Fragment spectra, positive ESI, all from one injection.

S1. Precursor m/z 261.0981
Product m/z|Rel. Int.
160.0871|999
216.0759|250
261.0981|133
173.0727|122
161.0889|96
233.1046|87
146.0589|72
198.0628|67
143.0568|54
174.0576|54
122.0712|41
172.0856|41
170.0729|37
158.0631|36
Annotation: Formula candidates: C12H13N4O3+ (score 0.42, explains 50%). Mass differences fit CH3NO to 216.0759. tR 37 s.

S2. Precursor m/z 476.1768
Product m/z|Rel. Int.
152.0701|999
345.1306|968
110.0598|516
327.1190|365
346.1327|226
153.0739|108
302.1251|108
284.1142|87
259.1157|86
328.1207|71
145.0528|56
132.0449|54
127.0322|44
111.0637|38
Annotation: The ion is C20H30NO12+. tR 71 s.

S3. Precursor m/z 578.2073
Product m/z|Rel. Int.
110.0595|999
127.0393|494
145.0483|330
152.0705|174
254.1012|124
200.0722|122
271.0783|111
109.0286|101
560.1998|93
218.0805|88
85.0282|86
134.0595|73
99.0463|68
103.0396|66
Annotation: C24H36NO15+; most likely C24H35NO15 as [M+H]+. No structure assigned. Estimated probability 0.87. tR 189 s.
Peak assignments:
- m/z 85.0282 C4H5O2+
- m/z 103.0396 C4H7O3+
- m/z 109.0286 C6H5O2+
- m/z 110.0595 C6H8NO+
- m/z 127.0393 C6H7O3+
- m/z 134.0595 C8H8NO+
- m/z 152.0705 C8H10NO2+
- m/z 218.0805 C12H12NO3+
- m/z 254.1012 C12H16NO5+

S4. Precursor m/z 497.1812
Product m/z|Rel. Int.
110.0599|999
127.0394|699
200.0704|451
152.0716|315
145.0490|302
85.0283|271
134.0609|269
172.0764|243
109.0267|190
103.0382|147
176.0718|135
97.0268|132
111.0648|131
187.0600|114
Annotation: Fragments with one fitting formula: 127.0394 C6H7O3+, 110.0599 C6H8NO+, 103.0382 C4H7O3+, 85.0283 C4H5O2+. tR 197 s.

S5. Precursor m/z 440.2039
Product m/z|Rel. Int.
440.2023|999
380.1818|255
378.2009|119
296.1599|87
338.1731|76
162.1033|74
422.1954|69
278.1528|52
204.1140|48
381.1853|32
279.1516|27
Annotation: Formula candidates: C23H31NNaO6+ (score 0.47, explains 87%). Mass differences fit C2H4O2 to 380.1818. tR 218 s.

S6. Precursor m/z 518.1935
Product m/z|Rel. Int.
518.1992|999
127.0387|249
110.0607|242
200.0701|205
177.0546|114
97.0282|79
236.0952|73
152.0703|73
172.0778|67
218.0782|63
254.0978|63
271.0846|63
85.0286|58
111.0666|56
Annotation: Fragments with one fitting formula: 110.0607 C6H8NO+, 85.0286 C4H5O2+. tR 219 s.

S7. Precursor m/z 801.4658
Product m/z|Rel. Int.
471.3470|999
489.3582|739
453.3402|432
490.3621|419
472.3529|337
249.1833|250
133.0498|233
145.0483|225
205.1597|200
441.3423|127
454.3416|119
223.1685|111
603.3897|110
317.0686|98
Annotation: Best ion formula, uncertain: C41H69O15+. Estimated probability 0.61. tR 241 s.
Peak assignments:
- m/z 133.0498 C5H9O4+
- m/z 223.1685 C14H23O2+
- m/z 453.3402 C23H49O8+
- m/z 471.3470 C30H47O4+
- m/z 489.3582 C30H49O5+
- m/z 603.3897 C35H55O8+

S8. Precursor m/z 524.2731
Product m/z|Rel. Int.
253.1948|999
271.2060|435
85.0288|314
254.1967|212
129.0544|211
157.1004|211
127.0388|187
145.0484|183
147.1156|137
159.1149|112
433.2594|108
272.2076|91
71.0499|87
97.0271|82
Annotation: Fragments with one fitting formula: 157.1004 C12H13+, 127.0388 C6H7O3+, 85.0288 C4H5O2+. tR 275 s.

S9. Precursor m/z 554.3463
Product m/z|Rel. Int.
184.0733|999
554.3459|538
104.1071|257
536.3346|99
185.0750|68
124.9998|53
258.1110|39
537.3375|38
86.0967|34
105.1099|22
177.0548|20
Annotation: C26H53NO9P+; most likely C26H52NO9P as [M+H]+. No structure assigned. Estimated probability 0.97. tR 305 s.
Peak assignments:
- m/z 104.1071 C5H14NO+
- m/z 124.9998 C2H6O4P+
- m/z 184.0733 C5H15NO4P+
- m/z 536.3346 C26H51NO8P+
- m/z 554.3459 C26H53NO9P+ (precursor)
Possible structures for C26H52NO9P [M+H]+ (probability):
- CC(=O)OC(COCCCCCCCCCCCCCCCC(=O)O)COP(=O)([O-])OCC[N+](C)(C)C 0.09
- not listed 0.91

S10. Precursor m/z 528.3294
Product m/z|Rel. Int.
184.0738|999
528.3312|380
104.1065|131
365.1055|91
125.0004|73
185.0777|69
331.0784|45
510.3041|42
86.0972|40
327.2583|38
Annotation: Tentatively the lipid LPC 16:0;O2 (C24H50NO9P, [M+H]+). Estimated probability 0.83. tR 311 s.
Peak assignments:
- m/z 86.0972 C5H12N+
- m/z 104.1065 C5H14NO+
- m/z 125.0004 C2H6O4P+
- m/z 184.0738 C5H15NO4P+
- m/z 528.3312 C24H51NO9P+ (precursor)

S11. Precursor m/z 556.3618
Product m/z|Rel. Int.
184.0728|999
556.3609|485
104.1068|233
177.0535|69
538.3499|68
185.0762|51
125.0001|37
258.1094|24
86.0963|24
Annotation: Tentatively the lipid LPC 18:0;O2 (C26H54NO9P, [M+H]+). Estimated probability 0.78. tR 332 s.
Peak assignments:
- m/z 104.1068 C5H14NO+
- m/z 177.0535 C10H9O3+
- m/z 184.0728 C5H15NO4P+
- m/z 538.3499 C26H53NO8P+
- m/z 556.3609 C26H55NO9P+ (precursor)

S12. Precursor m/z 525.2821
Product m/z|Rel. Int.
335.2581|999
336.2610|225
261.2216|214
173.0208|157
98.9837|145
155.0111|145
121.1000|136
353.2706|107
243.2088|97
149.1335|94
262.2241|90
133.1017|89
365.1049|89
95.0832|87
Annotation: Fragments with one fitting formula: 133.1017 C10H13+. tR 337 s.

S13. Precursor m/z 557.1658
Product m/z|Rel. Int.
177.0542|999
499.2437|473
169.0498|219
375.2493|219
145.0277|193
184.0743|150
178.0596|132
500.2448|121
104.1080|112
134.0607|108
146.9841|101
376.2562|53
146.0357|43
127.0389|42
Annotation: Best ion formula, uncertain: C28H29O12+. A better scan would help confirm this. tR 340 s.

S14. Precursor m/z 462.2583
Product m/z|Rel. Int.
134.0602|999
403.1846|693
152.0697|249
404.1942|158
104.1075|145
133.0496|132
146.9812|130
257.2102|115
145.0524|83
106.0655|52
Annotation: Tentatively the lipid LPC 12:0 (C20H42NO7P, [M+Na]+). Estimated probability 0.62. tR 349 s.
Peak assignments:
- m/z 104.1075 C5H14NO+
- m/z 106.0655 C7H8N+
- m/z 133.0496 C5H9O4+
- m/z 134.0602 C8H8NO+
- m/z 146.9812 C2H5NaO4P+
- m/z 152.0697 C8H10NO2+
- m/z 257.2102 C15H29O3+
- m/z 403.1846 C17H33NaO7P+

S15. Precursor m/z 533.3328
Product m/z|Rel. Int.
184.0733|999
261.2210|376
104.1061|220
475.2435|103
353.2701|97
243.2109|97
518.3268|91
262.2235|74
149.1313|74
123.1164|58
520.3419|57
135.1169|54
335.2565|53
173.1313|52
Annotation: Fragments with one fitting formula: 135.1169 C10H15+, 123.1164 C9H15+, 104.1061 C5H14NO+. tR 351 s.

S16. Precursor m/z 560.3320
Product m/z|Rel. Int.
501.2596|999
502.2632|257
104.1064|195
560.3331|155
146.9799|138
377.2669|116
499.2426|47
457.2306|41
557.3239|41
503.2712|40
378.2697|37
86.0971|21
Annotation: C26H52NNaO8P+; most likely C26H52NO8P as [M+Na]+. No structure assigned. Likely class: Glycerophospholipids. Estimated probability 0.98. tR 353 s.
Peak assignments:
- m/z 104.1064 C5H14NO+
- m/z 457.2306 C21H39NaO7P+
- m/z 501.2596 C23H43NaO8P+
- m/z 560.3331 C26H52NNaO8P+ (precursor)

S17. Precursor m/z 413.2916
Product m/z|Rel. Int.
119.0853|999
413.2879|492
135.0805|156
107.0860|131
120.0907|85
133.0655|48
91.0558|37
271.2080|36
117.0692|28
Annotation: Fragments with one fitting formula: 135.0805 C9H11O+, 119.0853 C9H11+, 107.0860 C8H11+. tR 375 s.

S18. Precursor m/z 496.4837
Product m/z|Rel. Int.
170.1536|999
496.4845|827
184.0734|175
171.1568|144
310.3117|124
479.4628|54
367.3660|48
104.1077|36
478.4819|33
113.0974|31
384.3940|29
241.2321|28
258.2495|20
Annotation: Formula candidates: C30H62N3O2+ (score 0.19, explains 44%). tR 477 s.

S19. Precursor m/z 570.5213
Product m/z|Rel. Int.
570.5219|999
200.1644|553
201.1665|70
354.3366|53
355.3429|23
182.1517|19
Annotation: Formula candidates: C33H68N3O4+ (score 0.76, explains 72%). Assuming C33H68N3O4+: main product ions: 354.3366 C22H44NO2+, 200.1644 C11H22NO2+. tR 484 s.

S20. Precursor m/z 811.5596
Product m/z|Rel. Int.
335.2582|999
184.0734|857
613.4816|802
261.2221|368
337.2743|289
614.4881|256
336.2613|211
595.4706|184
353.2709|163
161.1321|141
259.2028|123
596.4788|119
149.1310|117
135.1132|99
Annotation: Fragments with one fitting formula: 161.1321 C12H17+. tR 495 s.

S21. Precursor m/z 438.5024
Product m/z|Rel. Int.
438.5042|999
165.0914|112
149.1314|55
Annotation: Best ion formula, uncertain: C30H64N+. A better scan would help confirm this. tR 572 s.

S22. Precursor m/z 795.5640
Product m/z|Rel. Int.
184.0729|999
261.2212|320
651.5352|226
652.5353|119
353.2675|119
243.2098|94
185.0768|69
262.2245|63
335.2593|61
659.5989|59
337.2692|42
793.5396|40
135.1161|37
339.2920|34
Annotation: C44H80N2O8P+; most likely C44H76NO8P as [M+NH4]+. No structure assigned. Likely class: Glycerophospholipids. Estimated probability 0.76. tR 602 s.
Peak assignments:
- m/z 184.0729 C5H15NO4P+
- m/z 243.2098 C18H27+
- m/z 261.2212 C18H29O+
- m/z 337.2692 C16H37N2O5+
- m/z 353.2675 C21H37O4+

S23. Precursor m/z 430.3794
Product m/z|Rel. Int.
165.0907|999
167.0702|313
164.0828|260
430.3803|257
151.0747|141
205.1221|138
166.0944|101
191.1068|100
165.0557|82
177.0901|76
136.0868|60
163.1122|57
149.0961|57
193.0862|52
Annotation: Fragments with one fitting formula: 163.1122 C11H15O+, 149.0961 C10H13O+, 136.0868 C7H10N3+. tR 636 s.

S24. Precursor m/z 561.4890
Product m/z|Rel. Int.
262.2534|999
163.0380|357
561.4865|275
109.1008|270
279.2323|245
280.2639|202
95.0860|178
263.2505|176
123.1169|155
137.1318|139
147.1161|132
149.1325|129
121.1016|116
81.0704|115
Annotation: Best ion formula, uncertain: C36H65O4+. Estimated probability 0.54. tR 637 s.
Peak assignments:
- m/z 81.0704 C6H9+
- m/z 95.0860 C7H11+
- m/z 109.1008 C8H13+
- m/z 121.1016 C9H13+
- m/z 123.1169 C9H15+
- m/z 137.1318 C10H17+
- m/z 147.1161 C11H15+
- m/z 149.1325 C11H17+
- m/z 163.0380 C9H7O3+
- m/z 279.2323 C18H31O2+
- m/z 561.4865 C36H65O4+ (precursor)

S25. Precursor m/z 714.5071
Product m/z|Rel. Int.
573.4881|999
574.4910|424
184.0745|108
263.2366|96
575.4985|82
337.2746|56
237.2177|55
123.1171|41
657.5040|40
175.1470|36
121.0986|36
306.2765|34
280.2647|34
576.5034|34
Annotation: Best ion formula, uncertain: C39H73NO8P+. A better scan would help confirm this. Estimated probability 0.84. tR 645 s.
Peak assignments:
- m/z 123.1171 C9H15+
- m/z 184.0745 C12H10NO+
- m/z 263.2366 C18H31O+
- m/z 337.2746 C21H37O3+
- m/z 573.4881 C37H65O4+

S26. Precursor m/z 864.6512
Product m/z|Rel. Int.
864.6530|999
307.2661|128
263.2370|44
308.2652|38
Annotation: The ion is C48H91NNaO10+. This ion alone may not settle the call. tR 681 s.

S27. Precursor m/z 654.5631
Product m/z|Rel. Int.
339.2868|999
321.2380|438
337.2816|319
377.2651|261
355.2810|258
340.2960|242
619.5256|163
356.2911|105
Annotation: Best ion formula, uncertain: C39H76NO6+. This ion alone may not settle the call. tR 694 s.

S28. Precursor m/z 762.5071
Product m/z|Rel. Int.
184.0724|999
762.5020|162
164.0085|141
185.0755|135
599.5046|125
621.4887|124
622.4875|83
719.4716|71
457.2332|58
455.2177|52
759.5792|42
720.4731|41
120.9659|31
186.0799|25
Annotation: Best ion formula, uncertain: C41H74NNaO8P+. Estimated probability 0.64. tR 791 s.
Peak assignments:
- m/z 164.0085 C2H8NNaO4P+
- m/z 599.5046 C39H67O4+
- m/z 621.4887 C37H68NO4P+•
- m/z 762.5020 C41H74NNaO8P+ (precursor)

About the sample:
Source given for the study: food metagenome
Mass spectrometer: maXis
Material: food
Method: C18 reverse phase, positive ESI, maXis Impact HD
Extract: ethanol-water
Project: GFOP - Food - Plate1-26;28
